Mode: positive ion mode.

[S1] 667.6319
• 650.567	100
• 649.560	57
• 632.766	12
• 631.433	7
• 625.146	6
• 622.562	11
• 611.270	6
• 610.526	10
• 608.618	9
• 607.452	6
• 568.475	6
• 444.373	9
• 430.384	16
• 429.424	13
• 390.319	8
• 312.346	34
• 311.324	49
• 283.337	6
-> Composition C41H83N2O4+; not identified further. A better scan would help confirm this. Much of the strong signal is not assigned to this ion. Retention time: 4131 s.

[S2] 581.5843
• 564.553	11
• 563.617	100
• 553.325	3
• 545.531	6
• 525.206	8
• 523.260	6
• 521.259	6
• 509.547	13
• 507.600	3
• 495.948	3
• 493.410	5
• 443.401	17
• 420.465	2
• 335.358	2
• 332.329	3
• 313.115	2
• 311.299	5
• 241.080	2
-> Ion formula probably C38H77O3+. A better scan would help confirm this. Retention time: 4137 s.

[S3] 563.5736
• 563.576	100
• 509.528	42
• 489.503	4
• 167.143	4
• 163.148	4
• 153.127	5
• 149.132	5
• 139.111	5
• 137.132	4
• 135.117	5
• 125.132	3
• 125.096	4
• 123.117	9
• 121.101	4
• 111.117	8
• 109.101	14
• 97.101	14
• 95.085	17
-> Ion formula probably C38H75O2+. This ion alone may not settle the call. Retention time: 4137 s.
Fragment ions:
- m/z 95.085 C7H11+
- m/z 97.101 C7H13+
- m/z 109.101 C8H13+
- m/z 111.117 C8H15+
- m/z 121.101 C9H13+
- m/z 123.117 C9H15+
- m/z 125.096 C8H13O+
- m/z 125.132 C9H17+
- m/z 135.117 C10H15+
- m/z 137.132 C10H17+
- m/z 139.111 C9H15O+
- m/z 149.132 C11H17+
- m/z 153.127 C10H17O+
- m/z 163.148 C12H19+
- m/z 167.143 C11H19O+
- m/z 489.503 C34H65O+ (loss of C4H10O)
- m/z 509.528 C34H69O2+ (loss of C4H6)
- m/z 563.576 C38H75O2+ precursor

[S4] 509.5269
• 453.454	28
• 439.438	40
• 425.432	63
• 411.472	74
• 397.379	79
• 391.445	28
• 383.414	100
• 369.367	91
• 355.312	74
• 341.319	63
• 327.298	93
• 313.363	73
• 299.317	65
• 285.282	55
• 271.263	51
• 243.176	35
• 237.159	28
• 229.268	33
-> Ion formula probably C34H69O2+. A better scan would help confirm this. Much of the strong signal is not assigned to this ion. Retention time: 4139 s.

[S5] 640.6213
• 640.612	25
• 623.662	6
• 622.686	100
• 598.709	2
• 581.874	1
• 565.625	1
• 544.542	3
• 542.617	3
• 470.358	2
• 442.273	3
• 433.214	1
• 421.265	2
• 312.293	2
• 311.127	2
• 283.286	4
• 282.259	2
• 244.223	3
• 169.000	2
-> Ion formula probably C40H82NO4+. A better scan would help confirm this. Much of the strong signal is not assigned to this ion. Retention time: 4147 s.

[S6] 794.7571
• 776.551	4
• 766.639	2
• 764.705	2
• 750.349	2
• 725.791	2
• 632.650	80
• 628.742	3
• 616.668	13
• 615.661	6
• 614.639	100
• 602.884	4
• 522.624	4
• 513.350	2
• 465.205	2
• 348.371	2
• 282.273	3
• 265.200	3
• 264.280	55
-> Ion formula probably C50H100NO5+. A better scan would help confirm this. Retention time: 4148 s.

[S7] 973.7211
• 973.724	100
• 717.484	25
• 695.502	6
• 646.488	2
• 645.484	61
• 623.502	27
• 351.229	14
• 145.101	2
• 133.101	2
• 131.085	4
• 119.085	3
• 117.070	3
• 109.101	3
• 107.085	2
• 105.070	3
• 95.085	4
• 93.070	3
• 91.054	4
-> Ion formula probably C63H98NaO6+. Retention time: 4148 s.
Fragment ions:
- m/z 91.054 C7H7+
- m/z 93.070 C7H9+
- m/z 95.085 C7H11+
- m/z 105.070 C8H9+
- m/z 109.101 C8H13+
- m/z 117.070 C9H9+
- m/z 119.085 C9H11+
- m/z 131.085 C10H11+
- m/z 351.229 C22H32NaO2+
- m/z 717.484 C47H66NaO4+
- m/z 973.724 C63H98NaO6+ precursor

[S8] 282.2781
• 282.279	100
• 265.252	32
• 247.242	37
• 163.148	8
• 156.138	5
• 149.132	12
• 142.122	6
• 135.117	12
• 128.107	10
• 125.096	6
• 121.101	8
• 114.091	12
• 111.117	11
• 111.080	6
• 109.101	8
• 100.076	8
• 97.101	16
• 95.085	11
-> Tentatively the lipid FA 18:1 amide (C18H35NO, [M+H]+). Retention time: 4152 s.
Fragment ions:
- m/z 95.085 C7H11+
- m/z 97.101 C7H13+
- m/z 100.076 C5H10NO+
- m/z 109.101 C8H13+
- m/z 111.080 C7H11O+
- m/z 111.117 C8H15+
- m/z 114.091 C6H12NO+
- m/z 121.101 C9H13+
- m/z 125.096 C8H13O+
- m/z 128.107 C7H14NO+
- m/z 135.117 C10H15+
- m/z 142.122 C8H16NO+
- m/z 149.132 C11H17+
- m/z 156.138 C9H18NO+
- m/z 247.242 C18H31+ (loss of H2O + NH3)
- m/z 265.252 C18H33O+ (loss of NH3)
- m/z 282.279 C18H36NO+ precursor

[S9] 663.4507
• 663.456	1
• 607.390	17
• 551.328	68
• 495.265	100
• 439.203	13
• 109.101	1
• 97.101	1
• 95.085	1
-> Likely Tris(2,4-di-tert-butylphenyl)phosphate, CC(C)(C)c1ccc(OP(=O)(Oc2ccc(C(C)(C)C)cc2C(C)(C)C)Oc2ccc(C(C)(C)C)cc2C(C)(C)C)c(C(C)(C)C)c1 (C42H63O4P, [M+H]+). Class: Organic phosphoric acids and derivatives. Retention time: 4156 s.
Candidates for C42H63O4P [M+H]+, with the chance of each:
- Tris(2,4-di-tert-butylphenyl)phosphate, CC(C)(C)c1ccc(OP(=O)(Oc2ccc(C(C)(C)C)cc2C(C)(C)C)Oc2ccc(C(C)(C)C)cc2C(C)(C)C)c(C(C)(C)C)c1 (80%)
- tris(3,5-ditert-butylphenyl) phosphate, CC(C)(C)c1cc(OP(=O)(Oc2cc(C(C)(C)C)cc(C(C)(C)C)c2)Oc2cc(C(C)(C)C)cc(C(C)(C)C)c2)cc(C(C)(C)C)c1 (4%)
- other (16%)
Fragment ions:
- m/z 439.203 C26H32O4P+
- m/z 495.265 C30H40O4P+
- m/z 551.328 C34H48O4P+
- m/z 607.390 C38H56O4P+ (loss of C4H8)
- m/z 663.456 C42H64O4P+ precursor

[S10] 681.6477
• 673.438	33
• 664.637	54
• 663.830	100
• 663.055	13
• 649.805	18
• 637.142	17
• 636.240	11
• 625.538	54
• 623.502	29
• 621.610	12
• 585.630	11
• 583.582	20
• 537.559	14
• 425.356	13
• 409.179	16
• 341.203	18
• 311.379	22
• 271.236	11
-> Ion formula probably C42H85N2O4+. Retention time: 4170 s.

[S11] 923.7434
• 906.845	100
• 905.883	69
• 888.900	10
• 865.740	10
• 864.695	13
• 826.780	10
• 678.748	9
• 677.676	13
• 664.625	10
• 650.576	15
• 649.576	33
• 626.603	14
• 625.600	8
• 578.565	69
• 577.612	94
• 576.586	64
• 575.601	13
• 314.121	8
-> Ion formula probably C57H104KO6+. Retention time: 4171 s.

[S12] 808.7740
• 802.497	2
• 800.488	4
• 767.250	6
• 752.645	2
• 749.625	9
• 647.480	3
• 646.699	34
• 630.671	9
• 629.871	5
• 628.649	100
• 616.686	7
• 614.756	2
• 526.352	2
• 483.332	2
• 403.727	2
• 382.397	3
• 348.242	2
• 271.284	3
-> Ion formula probably C51H102NO5+. Retention time: 4172 s.

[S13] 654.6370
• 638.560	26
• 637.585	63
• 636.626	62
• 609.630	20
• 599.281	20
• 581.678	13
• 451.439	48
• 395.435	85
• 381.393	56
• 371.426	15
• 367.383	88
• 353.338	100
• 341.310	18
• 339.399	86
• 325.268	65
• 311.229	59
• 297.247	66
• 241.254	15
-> Ion formula probably C41H84NO4+. Retention time: 4176 s.

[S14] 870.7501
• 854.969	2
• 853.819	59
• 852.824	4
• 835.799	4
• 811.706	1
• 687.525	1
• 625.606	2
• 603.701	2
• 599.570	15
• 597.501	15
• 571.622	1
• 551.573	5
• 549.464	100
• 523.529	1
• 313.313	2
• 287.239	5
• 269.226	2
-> Ion formula probably C55H100NO6+. Much of the strong signal is not assigned to this ion. Retention time: 4191 s.

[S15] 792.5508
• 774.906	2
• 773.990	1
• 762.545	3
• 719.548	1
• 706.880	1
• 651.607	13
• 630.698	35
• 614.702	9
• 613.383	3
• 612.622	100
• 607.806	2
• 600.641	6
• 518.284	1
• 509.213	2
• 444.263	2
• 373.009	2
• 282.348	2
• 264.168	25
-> Ion formula probably C45H79NO8P+. Much of the strong signal is not assigned to this ion. Retention time: 4195 s.

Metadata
Species: Mus musculus
Instrument: LTQ Orbitrap Velos
Time: 1 days
Material: brain cortex
Extract: MPLEx chloroform/methanol, lipid phase
Method: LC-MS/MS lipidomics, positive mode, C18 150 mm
Treatment: West Nile virus E218A mutant
Strain: C57BL/6J
Study: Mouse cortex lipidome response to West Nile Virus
Keywords: omics, lipidomics, WNV
